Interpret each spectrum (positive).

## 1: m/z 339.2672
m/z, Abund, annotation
105.076, 4, 
107.087, 4, 
109.107, 4, 
109.145, 4, 
129.069, 4, C10H9+
133.100, 11, C10H13+
143.080, 5, 
144.086, 4, 
157.101, 6, C12H13+
159.117, 6, C12H15+
161.135, 4, 
162.134, 4, 
171.116, 5, C13H15+
172.114, 3, 
173.135, 4, 
183.129, 5, 
189.165, 6, 
199.116, 4, 
203.143, 6, C14H19O+
215.182, 6, 
225.162, 4, C17H21+
241.193, 5, C18H25+ loss of C6H10O
253.196, 7, C19H25+ loss of C5H10O
257.194, 5, 
263.181, 4, 
269.216, 10, 
280.221, 3, 
282.277, 4, 
293.222, 6, 
319.171, 4, 
319.263, 4, 
321.257, 45, C24H33+ loss of H2O
322.169, 7, 
322.258, 16, 
337.246, 9, 
339.265, 100, precursor
Result: Best ion formula, uncertain: C24H35O+. Estimated probability 0.64. RT = 403 s

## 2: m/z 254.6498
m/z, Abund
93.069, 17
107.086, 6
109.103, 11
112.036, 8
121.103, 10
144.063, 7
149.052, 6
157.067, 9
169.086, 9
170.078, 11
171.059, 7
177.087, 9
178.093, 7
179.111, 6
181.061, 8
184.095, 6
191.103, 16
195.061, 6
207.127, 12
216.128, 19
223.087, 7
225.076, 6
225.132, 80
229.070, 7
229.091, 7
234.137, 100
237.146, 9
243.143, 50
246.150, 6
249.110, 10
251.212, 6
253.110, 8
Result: Not annotated. RT = 403 s

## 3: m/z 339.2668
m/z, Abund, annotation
120.045, 4, 
121.099, 5, 
123.116, 4, C9H15+
125.097, 5, 
143.084, 8, C11H11+
149.116, 3, 
152.151, 3, 
153.134, 4, 
159.117, 3, C12H15+
159.131, 5, 
171.116, 5, C13H15+
173.134, 14, 
189.120, 4, 
197.132, 4, C15H17+
199.148, 5, C15H19+
201.162, 3, C15H21+
205.154, 3, 
211.137, 3, 
217.167, 4, 
224.147, 4, 
229.168, 4, 
229.186, 3, 
241.193, 6, C18H25+ loss of C6H10O
257.220, 3, 
265.198, 5, 
279.228, 4, 
281.230, 4, 
282.234, 4, 
289.211, 4, 
297.227, 4, 
311.275, 3, 
321.257, 68, C24H33+ loss of H2O
322.224, 3, 
322.260, 8, 
337.239, 6, 
339.268, 100, precursor
Result: Best ion formula, uncertain: C24H35O+. Estimated probability 0.83. RT = 405 s

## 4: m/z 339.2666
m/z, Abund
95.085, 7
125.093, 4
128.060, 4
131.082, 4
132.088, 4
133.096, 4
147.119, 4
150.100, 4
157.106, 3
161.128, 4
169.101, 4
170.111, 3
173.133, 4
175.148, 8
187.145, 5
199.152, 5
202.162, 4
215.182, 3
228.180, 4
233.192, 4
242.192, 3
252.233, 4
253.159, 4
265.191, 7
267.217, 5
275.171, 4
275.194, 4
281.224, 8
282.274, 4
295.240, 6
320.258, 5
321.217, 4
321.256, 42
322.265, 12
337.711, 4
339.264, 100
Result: Tentative formulas, best first: C24H35O+ (score 0.89, explains 45%). Assuming C24H35O+: main product ions: 321.256 C24H33+, 295.240 C22H31+, 281.224 C21H29+, 253.159 C18H21O+, 175.148 C13H19+, 173.133 C13H17+, 169.101 C13H13+, 95.085 C7H11+. Losses from the precursor: H2O to 321.256. RT = 406 s

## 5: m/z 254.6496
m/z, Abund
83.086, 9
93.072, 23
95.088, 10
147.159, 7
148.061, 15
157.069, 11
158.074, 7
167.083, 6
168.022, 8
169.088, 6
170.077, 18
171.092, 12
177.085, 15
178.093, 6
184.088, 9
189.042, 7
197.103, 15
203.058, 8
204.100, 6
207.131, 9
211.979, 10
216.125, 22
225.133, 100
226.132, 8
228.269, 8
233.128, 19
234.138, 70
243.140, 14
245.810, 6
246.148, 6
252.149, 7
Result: No confident match or formula. RT = 406 s

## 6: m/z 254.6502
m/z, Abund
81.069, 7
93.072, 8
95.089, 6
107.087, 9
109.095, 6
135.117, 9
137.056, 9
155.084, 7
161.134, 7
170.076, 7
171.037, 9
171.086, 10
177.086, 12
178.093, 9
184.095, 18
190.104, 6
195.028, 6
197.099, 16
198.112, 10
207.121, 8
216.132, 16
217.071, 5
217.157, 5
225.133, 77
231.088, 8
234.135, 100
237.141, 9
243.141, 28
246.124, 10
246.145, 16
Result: No confident match or formula. RT = 406 s

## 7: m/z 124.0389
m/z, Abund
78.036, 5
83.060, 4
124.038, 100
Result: Best ion formula, uncertain: C6H6NO2+. A better scan would help confirm this. RT = 408 s

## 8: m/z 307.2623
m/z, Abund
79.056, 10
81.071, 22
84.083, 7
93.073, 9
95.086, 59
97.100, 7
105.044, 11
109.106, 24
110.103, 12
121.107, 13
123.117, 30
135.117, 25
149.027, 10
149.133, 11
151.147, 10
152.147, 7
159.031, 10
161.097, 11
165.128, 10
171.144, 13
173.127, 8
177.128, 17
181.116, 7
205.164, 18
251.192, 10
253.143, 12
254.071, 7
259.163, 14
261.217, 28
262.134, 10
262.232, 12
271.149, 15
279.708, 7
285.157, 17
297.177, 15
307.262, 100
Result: By mass alone: 149.133 C11H17+, 135.117 C10H15+, 123.117 C9H15+, 105.044 C6H5N2+, 97.100 C7H13+, 95.086 C7H11+. RT = 409 s

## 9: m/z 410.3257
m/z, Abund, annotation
81.070, 10, C6H9+
109.107, 7, 
119.082, 8, 
135.113, 6, 
147.080, 8, C10H11O+
149.142, 8, 
161.131, 13, C12H17+
162.133, 7, 
195.135, 6, 
220.029, 6, 
229.158, 6, 
229.193, 6, 
239.166, 15, 
243.209, 6, 
264.268, 7, C18H34N+
266.259, 7, 
291.133, 8, 
329.241, 25, 
331.264, 7, C22H35O2+ loss of C2H9NO2
337.259, 8, 
339.270, 6, 
339.686, 6, 
347.257, 6, C22H35O3+ loss of C2H9NO
353.264, 10, 
355.262, 17, 
357.277, 100, C24H37O2+ loss of 2 H2O + NH3
357.776, 6, 
358.285, 23, C24H38O2+•
359.283, 6, 
361.994, 6, 
375.295, 7, 
375.706, 7, 
392.289, 8, 
393.273, 7, 
393.320, 7, 
410.324, 13, precursor
Result: Tentatively ChenoDeoxyCholic acid, CC(CCC(=O)O)C1CCC2C3C(O)CC4CC(O)CCC4(C)C3CCC12C or a related isomer (C24H40O4, [M+NH4]+). Class: Steroids and steroid derivatives. Estimated probability 0.56. RT = 413 s.
Chance of each structure for C24H40O4 [M+NH4]+: ChenoDeoxyCholic acid, CC(CCC(=O)O)C1CCC2C3C(O)CC4CC(O)CCC4(C)C3CCC12C, p=0.07; Hyodeoxycholic acid, CC(CCC(=O)O)C1CCC2C3CC(O)C4CC(O)CCC4(C)C3CCC12C, p=0.05; Isodeoxycholic acid, CC(CCC(=O)O)C1CCC2C3C(O)CC4CCCCC4(C)C3CC(O)C12C, p=0.04; something else, p=0.84

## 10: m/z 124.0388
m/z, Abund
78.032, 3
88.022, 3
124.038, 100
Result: Ion formula C6H6NO2+; adduct and structure open. A better scan would help confirm this. RT = 415 s

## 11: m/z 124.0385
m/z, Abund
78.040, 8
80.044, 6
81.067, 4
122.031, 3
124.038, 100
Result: Best ion formula, uncertain: C6H6NO2+. RT = 416 s

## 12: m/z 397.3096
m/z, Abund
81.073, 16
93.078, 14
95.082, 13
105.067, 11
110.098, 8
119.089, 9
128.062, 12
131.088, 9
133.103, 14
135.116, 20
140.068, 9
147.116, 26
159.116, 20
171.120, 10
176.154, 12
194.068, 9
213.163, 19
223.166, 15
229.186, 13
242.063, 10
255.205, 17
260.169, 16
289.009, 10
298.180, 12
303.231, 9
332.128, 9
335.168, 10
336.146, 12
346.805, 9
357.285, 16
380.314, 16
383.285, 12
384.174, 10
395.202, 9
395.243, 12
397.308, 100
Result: Best ion formula, uncertain: C27H41O2+. Some main peaks are unassigned, so the spectrum may be mixed. RT = 420 s

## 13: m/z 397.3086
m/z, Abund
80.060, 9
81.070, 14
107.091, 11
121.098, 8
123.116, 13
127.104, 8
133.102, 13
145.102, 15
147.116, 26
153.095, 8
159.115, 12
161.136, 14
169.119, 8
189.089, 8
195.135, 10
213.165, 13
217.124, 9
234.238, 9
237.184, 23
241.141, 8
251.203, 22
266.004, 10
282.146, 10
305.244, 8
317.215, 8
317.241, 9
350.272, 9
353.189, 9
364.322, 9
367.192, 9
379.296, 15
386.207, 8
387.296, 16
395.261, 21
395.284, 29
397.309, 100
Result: Best ion formula, uncertain: C27H41O2+. RT = 422 s

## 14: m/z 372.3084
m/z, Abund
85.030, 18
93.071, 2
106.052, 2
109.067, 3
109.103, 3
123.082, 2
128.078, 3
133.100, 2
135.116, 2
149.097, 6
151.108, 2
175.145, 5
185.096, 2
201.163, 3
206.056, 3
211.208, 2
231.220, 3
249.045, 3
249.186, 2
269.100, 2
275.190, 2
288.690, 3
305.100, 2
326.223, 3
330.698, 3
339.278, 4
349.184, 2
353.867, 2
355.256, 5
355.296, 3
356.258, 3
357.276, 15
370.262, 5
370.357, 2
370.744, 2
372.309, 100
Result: Ion formula C21H42NO4+; adduct and structure open. A better scan would help confirm this. RT = 422 s

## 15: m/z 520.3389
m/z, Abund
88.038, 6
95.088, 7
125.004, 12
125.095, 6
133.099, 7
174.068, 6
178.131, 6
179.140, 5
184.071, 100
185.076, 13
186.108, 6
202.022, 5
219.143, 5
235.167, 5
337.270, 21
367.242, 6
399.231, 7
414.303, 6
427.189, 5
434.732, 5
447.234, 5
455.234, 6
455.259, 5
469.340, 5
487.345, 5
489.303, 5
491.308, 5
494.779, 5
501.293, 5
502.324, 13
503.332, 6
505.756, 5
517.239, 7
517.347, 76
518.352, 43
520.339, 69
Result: C26H51NO7P+; most likely C26H50NO7P as [M+H]+. No structure assigned. RT = 423 s

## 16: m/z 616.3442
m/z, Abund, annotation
86.060, 6, C4H8NO+
138.052, 6, 
171.006, 5, 
173.130, 4, 
179.109, 4, 
204.081, 8, C15H10N+
207.004, 15, C6H8O6P+
220.039, 3, 
221.181, 4, 
225.113, 3, C12H17O4+
231.098, 3, C7H20O6P+
235.115, 4, 
240.043, 5, 
243.027, 6, 
243.212, 7, 
268.052, 8, 
275.198, 3, C18H27O2+
283.189, 6, C16H27O4+
286.067, 61, C8H17NO8P+
313.275, 8, 
314.276, 5, 
337.234, 4, C20H33O4+
342.179, 4, 
399.325, 14, 
424.731, 4, 
449.383, 3, C25H53O6+
519.360, 3, 
555.301, 3, 
583.378, 4, 
590.845, 4, 
598.332, 12, C27H53NO11P+ loss of H2O
613.362, 5, 
613.420, 6, 
614.298, 4, 
614.422, 3, 
616.347, 100, precursor
Result: C27H55NO12P+; most likely C27H54NO12P as [M+H]+. No structure assigned. A better scan would help confirm this. Estimated probability 0.80. RT = 426 s

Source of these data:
Species: Mus musculus
MS platform: maXis
Preparation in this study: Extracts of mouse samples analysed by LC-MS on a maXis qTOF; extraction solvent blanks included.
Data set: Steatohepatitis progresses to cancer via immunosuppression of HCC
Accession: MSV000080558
